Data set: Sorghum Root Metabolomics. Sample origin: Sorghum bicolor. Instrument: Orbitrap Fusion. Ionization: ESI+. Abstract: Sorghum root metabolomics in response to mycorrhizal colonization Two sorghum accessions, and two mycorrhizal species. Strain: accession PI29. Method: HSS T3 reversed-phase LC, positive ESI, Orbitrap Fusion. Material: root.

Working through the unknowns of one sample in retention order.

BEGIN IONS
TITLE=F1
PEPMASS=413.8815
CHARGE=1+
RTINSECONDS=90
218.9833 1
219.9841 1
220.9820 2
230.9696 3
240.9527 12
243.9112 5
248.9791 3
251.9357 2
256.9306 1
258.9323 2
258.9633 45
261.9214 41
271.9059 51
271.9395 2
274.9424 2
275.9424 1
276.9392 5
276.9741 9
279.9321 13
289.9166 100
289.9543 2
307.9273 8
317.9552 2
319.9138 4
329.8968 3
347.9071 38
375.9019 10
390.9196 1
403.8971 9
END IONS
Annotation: Reads as inorganic or metal-containing ion. Confidence 0.80.

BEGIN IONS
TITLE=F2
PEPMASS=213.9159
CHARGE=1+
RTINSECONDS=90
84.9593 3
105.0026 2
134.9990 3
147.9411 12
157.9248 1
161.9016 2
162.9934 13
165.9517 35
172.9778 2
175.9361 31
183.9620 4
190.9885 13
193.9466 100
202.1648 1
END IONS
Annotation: Reads as inorganic or metal-containing ion. Confidence 0.65.

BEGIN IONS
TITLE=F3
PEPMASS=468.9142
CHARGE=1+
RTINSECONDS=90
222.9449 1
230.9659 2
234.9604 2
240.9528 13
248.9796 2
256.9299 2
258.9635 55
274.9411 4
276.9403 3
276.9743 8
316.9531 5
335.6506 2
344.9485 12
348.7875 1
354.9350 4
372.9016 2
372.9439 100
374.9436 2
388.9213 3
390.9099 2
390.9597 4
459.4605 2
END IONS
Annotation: Reads as inorganic or metal-containing ion. Confidence 0.80.

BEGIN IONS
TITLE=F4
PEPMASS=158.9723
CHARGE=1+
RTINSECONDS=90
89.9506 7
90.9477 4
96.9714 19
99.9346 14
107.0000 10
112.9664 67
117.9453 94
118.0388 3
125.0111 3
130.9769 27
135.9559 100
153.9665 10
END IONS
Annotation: Reads as inorganic or metal-containing ion. Confidence 0.80.

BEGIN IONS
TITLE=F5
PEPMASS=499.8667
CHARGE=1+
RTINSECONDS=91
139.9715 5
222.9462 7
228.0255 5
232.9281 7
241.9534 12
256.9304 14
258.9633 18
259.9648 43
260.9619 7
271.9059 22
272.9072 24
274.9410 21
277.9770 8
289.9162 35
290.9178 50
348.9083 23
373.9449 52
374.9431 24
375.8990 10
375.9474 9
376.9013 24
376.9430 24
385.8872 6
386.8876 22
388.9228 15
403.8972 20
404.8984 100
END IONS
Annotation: Reads as inorganic or metal-containing ion. Confidence 0.80.

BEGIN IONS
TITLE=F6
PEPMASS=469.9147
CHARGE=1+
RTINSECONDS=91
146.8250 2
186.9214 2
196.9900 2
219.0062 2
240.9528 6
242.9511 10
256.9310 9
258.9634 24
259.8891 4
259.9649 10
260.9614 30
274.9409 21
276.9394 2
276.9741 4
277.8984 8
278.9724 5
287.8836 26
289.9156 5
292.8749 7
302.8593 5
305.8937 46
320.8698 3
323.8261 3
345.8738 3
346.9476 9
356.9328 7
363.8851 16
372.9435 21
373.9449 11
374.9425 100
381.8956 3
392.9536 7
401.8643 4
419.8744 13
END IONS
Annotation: Reads as inorganic or metal-containing ion. Confidence 0.80.

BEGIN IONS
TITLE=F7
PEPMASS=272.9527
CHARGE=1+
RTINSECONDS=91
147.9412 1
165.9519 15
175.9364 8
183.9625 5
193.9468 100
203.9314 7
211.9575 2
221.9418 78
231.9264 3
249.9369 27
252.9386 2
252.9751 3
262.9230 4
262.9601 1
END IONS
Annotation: Reads as inorganic or metal-containing ion. Confidence 0.80.

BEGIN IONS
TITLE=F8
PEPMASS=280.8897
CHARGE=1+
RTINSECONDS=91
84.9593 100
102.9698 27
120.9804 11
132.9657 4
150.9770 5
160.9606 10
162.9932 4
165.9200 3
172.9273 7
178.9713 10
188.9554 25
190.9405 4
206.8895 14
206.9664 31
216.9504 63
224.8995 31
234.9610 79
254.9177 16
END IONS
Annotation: Reads as inorganic or metal-containing ion. Confidence 0.65.
